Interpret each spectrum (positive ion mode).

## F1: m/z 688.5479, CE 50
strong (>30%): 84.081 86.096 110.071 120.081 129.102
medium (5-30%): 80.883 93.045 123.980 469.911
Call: Low-mass fragments fit 129.102 C6H13N2O+, 120.081 C8H10N+, 110.071 C5H8N3+, 93.045 C5H5N2+, 86.096 C5H12N+, 84.081 C5H10N+. Often a marker: 120.081 (phenylalanine immonium), 110.071 (histidine immonium), 86.096 (leucine or isoleucine immonium); isomers are possible. No confident formula. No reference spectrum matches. The spectrum may be mixed. Retention time: 949 s.

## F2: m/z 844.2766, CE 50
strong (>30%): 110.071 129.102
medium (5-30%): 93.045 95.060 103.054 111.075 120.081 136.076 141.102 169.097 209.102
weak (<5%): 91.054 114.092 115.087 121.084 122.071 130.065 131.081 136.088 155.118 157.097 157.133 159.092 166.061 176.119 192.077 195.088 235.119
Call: Low-mass fragments fit 169.097 C8H13N2O2+, 141.102 C7H13N2O+, 136.076 C8H10NO+, 129.102 C6H13N2O+, 120.081 C8H10N+, 110.071 C5H8N3+, 103.054 C8H7+, 95.060 C5H7N2+, 93.045 C5H5N2+. Often a marker: 120.081 (phenylalanine immonium), 110.071 (histidine immonium); isomers are possible. No confident formula. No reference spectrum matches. The spectrum may be mixed. Retention time: 949 s.

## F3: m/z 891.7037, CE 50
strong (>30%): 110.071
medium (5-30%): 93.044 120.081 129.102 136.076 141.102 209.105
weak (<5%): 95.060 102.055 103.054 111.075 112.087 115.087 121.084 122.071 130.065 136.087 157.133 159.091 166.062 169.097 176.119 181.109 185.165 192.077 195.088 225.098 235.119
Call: Low-mass fragments fit 141.102 C7H13N2O+, 136.076 C8H10NO+, 129.102 C6H13N2O+, 120.081 C8H10N+, 110.071 C5H8N3+, 93.044 C5H5N2+. Often a marker: 120.081 (phenylalanine immonium), 110.071 (histidine immonium); isomers are possible. No confident formula. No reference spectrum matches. The spectrum may be mixed. Retention time: 949 s.

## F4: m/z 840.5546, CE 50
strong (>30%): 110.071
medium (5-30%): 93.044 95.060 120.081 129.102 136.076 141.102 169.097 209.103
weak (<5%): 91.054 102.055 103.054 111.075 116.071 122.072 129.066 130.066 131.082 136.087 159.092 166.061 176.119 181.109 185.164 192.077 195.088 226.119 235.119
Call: Low-mass fragments fit 169.097 C8H13N2O2+, 141.102 C7H13N2O+, 136.076 C8H10NO+, 129.102 C6H13N2O+, 120.081 C8H10N+, 110.071 C5H8N3+, 95.060 C5H7N2+, 93.044 C5H5N2+. Often a marker: 120.081 (phenylalanine immonium), 110.071 (histidine immonium); isomers are possible. No confident formula. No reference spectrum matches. The spectrum may be mixed. Retention time: 950 s.

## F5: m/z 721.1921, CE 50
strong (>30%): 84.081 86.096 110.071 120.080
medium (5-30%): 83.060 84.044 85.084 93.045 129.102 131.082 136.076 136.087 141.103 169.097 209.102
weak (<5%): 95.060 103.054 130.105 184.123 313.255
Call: Low-mass fragments fit 169.097 C8H13N2O2+, 136.076 C8H10NO+, 129.102 C6H13N2O+, 120.080 C8H10N+, 110.071 C5H8N3+, 93.045 C5H5N2+, 86.096 C5H12N+, 84.081 C5H10N+, 84.044 C4H6NO+, 83.060 C4H7N2+. Often a marker: 120.080 (phenylalanine immonium), 110.071 (histidine immonium), 86.096 (leucine or isoleucine immonium); isomers are possible. No confident formula. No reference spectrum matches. The spectrum may be mixed. Retention time: 950 s.

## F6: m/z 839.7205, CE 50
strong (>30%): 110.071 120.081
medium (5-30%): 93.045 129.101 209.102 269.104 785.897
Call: Reads as multiply charged ion. This ion alone may not settle the call. Confidence 0.90. The spectrum may be mixed. Retention time: 950 s.

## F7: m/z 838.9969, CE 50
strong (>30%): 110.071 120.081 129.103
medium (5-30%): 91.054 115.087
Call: Reads as multiply charged ion. This ion alone may not settle the call. Confidence 0.90. The spectrum may be mixed. Retention time: 950 s.

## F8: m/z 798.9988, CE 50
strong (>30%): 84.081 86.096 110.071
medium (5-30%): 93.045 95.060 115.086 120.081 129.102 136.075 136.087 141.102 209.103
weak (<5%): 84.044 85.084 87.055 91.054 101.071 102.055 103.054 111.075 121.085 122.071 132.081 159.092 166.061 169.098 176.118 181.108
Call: Low-mass fragments fit 141.102 C7H13N2O+, 136.075 C8H10NO+, 129.102 C6H13N2O+, 120.081 C8H10N+, 115.086 C5H11N2O+, 110.071 C5H8N3+, 95.060 C5H7N2+, 93.045 C5H5N2+, 86.096 C5H12N+, 84.081 C5H10N+. Often a marker: 120.081 (phenylalanine immonium), 110.071 (histidine immonium), 86.096 (leucine or isoleucine immonium); isomers are possible. No confident formula. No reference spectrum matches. The spectrum may be mixed. Retention time: 950 s.

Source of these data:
Source: Homo sapiens (uninfected)
MS platform: Thermo Orbitrap Exploris 240
This injection: treatment: vehicle (DMSO); material: red blood cells; time: 12 h; health: uninfected; chromatography: HILIC; Atlantis Premier BEH Z-HILIC (100 x 2.1mm, 1.7um)
Dataset: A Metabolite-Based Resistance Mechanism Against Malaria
